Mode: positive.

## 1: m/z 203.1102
[81.070]=0.10 (C6H9+),
[82.014]=0.06,
[83.049]=0.04,
[95.086]=0.16 (C7H11+),
[97.065]=0.12 (C6H9O+),
[99.044]=1.00 (C5H7O2+),
[99.081]=0.09 (C6H11O+),
[100.024]=0.21,
[102.091]=0.05,
[111.080]=0.02,
[113.096]=0.03,
[118.035]=0.03,
[123.080]=0.13 (C8H11O+),
[141.091]=0.52 (C8H13O2+),
[144.065]=0.03,
[179.981]=0.19,
[197.992]=0.14,
[203.110]=0.37 (precursor)
Annotation?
Best ion formula, uncertain: C10H19O2S+. (p = 0.82). tR 0.7 min.

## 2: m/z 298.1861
[87.044]=0.46 (C4H7O2+),
[97.029]=0.48 (C5H5O2+),
[99.044]=0.27 (C5H7O2+),
[107.070]=0.62 (C4H11O3+),
[111.044]=0.26 (C6H7O2+),
[117.055]=1.00 (C5H9O3+),
[129.055]=0.24 (C6H9O3+),
[135.065]=0.39 (C5H11O4+),
[139.039]=0.40 (C7H7O3+),
[143.071]=0.49 (C7H11O3+),
[239.103]=0.28,
[245.102]=0.23,
[252.160]=0.26,
[253.119]=0.33,
[280.080]=0.25,
[280.125]=0.28,
[280.156]=0.47,
[281.114]=0.38
Annotation?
Best ion formula, uncertain: C12H28NO7+. (p = 0.54). tR 1.1 min.

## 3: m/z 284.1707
[85.029]=0.23 (C4H5O2+),
[87.044]=0.17 (C4H7O2+),
[89.060]=0.42 (C4H9O2+),
[97.029]=0.42 (C5H5O2+),
[99.044]=0.14 (C5H7O2+),
[107.070]=1.00 (C4H11O3+),
[111.044]=0.26 (C6H7O2+),
[113.023]=0.24 (C5H5O3+),
[115.056]=0.25,
[127.039]=0.35 (C6H7O3+),
[139.039]=0.54 (C7H7O3+),
[153.054]=0.14 (C8H9O3+),
[169.050]=0.16,
[171.065]=0.18 (C8H11O4+),
[199.060]=0.70,
[213.075]=0.14,
[217.071]=0.18,
[249.096]=0.20
What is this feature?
Best ion formula, uncertain: C11H26NO7+. Another ion of the same compound would help confirm this. (p = 0.70). tR 0.9 min.

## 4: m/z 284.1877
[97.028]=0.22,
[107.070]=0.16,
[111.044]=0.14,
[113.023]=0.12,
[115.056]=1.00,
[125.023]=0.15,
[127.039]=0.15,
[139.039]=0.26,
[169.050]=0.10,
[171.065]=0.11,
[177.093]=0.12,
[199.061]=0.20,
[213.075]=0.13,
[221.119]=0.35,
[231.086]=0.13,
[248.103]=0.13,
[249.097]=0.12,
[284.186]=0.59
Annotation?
Small ions: 169.050 C8H9O4+, 107.070 C4H11O3+. tR 0.7 min.

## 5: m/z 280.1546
[111.044]=0.01 (C6H7O2+),
[113.060]=0.01 (C6H9O2+),
[124.076]=0.01 (C7H10NO+),
[194.117]=0.03 (C11H16NO2+),
[216.102]=0.01 (C13H14NO2+),
[216.139]=0.03 (C14H18NO+),
[218.117]=0.01 (C13H16NO2+),
[220.133]=0.01 (C13H18NO2+),
[227.092]=0.01,
[234.149]=0.02 (C14H20NO2+),
[244.097]=0.01,
[244.134]=0.01,
[248.093]=0.01,
[262.072]=0.01,
[262.109]=0.04,
[262.145]=0.02,
[263.100]=0.02,
[280.155]=1.00 (precursor)
What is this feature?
Composition C15H22NO4+; not identified further. (p = 0.93). tR 1.4 min.

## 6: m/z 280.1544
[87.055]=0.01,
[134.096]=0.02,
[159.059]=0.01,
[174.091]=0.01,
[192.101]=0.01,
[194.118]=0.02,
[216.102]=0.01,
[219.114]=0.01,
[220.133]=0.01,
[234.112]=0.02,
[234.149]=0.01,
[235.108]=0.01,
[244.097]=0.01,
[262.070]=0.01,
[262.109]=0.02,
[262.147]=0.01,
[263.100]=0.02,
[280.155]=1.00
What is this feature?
Best ion formula, uncertain: C15H22NO4+. tR 1.6 min.

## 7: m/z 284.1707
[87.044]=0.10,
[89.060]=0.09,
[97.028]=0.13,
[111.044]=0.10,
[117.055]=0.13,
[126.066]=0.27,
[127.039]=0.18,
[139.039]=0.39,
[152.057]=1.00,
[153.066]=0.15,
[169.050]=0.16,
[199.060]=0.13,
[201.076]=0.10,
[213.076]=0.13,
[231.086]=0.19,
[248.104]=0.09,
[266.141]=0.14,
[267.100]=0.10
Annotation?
Best ion formula, uncertain: C11H26NO7+. Another ion of the same compound would help confirm this. tR 1.0 min.

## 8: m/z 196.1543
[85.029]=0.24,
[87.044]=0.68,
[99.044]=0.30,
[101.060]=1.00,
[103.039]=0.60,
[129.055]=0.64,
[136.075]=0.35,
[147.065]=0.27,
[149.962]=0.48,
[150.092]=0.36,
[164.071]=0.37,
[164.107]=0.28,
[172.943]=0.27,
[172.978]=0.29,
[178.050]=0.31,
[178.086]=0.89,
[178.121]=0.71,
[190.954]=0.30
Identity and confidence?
Best ion formula, uncertain: C8H22NO4+. A better scan would help confirm this. tR 1.1 min.

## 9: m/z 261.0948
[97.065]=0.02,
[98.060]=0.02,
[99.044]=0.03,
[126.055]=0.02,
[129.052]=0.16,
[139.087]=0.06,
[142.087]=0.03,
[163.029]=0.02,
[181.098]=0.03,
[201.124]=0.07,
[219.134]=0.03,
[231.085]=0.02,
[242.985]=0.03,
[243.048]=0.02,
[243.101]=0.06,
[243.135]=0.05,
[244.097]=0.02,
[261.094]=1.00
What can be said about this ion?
Composition C9H18NaO7+; not identified further. A better scan would help confirm this. tR 0.7 min.

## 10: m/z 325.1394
[140.071]=0.05 (C7H10NO2+),
[142.050]=0.07 (C6H8NO3+),
[168.065]=0.10 (C8H10NO3+),
[190.087]=0.05 (C11H12NO2+),
[230.103]=0.10 (C10H16NO5+),
[261.123]=0.07 (C14H17N2O3+),
[263.104]=0.04 (C13H15N2O4+),
[265.117]=0.05,
[279.098]=0.06 (C13H15N2O5+),
[279.135]=0.05 (C14H19N2O4+),
[280.126]=0.05,
[281.113]=0.04 (C13H17N2O5+),
[289.118]=0.11 (C15H17N2O4+),
[307.093]=0.15,
[307.130]=0.47 (C15H19N2O5+),
[308.078]=0.04,
[308.116]=0.09,
[325.141]=1.00 (precursor)
Annotation?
Ion C15H21N2O6+, likely [M+H]+ of C15H20N2O6; structure open. (p = 0.71). tR 1.7 min.

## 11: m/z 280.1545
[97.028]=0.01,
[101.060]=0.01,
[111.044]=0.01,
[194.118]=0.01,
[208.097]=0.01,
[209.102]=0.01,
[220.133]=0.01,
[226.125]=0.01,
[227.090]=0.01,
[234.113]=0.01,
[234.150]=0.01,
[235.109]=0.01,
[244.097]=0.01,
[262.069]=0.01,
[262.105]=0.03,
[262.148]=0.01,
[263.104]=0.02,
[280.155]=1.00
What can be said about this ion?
Best ion formula, uncertain: C15H22NO4+. tR 1.3 min.

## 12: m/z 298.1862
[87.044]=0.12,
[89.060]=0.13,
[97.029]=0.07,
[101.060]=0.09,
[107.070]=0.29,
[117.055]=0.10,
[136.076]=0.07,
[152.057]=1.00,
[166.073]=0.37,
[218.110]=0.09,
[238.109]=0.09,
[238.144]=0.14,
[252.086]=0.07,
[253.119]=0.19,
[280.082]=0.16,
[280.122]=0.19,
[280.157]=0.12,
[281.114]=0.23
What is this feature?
Small ions: 166.073 C6H8N5O+, 107.070 C4H11O3+, 97.029 C5H5O2+, 89.060 C4H9O2+, 87.044 C4H7O2+. tR 1.4 min.

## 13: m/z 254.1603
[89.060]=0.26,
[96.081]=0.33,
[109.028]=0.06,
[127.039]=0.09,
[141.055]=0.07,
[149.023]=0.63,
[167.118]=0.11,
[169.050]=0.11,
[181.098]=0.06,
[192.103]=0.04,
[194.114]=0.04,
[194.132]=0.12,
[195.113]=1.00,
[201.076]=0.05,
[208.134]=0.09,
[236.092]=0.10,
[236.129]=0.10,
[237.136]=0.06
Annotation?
Small ions: 167.118 C9H15N2O+, 89.060 C4H9O2+. Often a marker: 89.060 (polyethylene glycol unit); isomers are possible. tR 1.1 min.

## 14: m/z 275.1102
[83.049]=0.01 (C5H7O+),
[93.070]=0.01 (C7H9+),
[95.049]=0.01 (C6H7O+),
[96.081]=0.01,
[107.086]=0.01 (C8H11+),
[109.064]=0.01 (C7H9O+),
[124.076]=0.01,
[129.052]=0.08 (C4H10NaO3+),
[141.102]=0.01,
[231.150]=0.01,
[257.090]=0.01,
[257.130]=0.01,
[258.115]=0.01,
[275.110]=1.00 (precursor)
Best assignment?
Ion C10H20NaO7+, likely [M+Na]+ of C10H20O7; structure open. A better scan would help confirm this. (p = 0.92). tR 1.4 min.

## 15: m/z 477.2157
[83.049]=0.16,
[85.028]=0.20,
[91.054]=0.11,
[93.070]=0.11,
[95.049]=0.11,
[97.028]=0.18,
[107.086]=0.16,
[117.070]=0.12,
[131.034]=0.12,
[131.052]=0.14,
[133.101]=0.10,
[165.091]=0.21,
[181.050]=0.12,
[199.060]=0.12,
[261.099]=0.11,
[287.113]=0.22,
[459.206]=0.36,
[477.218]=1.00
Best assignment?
Neutral losses: H2O to 459.206. Small ions: 165.091 C10H13O2+, 133.101 C10H13+, 131.034 C5H7O4+, 117.070 C9H9+, 107.086 C8H11+, 97.028 C5H5O2+, 95.049 C6H7O+, 93.070 C7H9+, 91.054 C7H7+, 85.028 C4H5O2+, 83.049 C5H7O+. Often a marker: 91.054 (benzyl or tropylium); isomers are possible. tR 0.7 min.

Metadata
Source given for the study: environmental samples
Mass spectrometer: Q Exactive
This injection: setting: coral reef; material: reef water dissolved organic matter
Data set: Moorea2021 Diel PearlJam Recharge
Tags: Coral reefs, DOM
